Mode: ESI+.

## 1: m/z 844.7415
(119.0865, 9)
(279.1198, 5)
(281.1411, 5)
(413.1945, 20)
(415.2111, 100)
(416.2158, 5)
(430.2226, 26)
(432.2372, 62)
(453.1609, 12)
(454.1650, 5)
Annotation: Ion formula probably C53H98NO6+. Retention time: 0.7 min.

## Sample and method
Source: Mus musculus
Material: plasma
Strain: C57BL/6
Treatment: high-fat diet plus streptozotocin
Time: 24 weeks of age
Data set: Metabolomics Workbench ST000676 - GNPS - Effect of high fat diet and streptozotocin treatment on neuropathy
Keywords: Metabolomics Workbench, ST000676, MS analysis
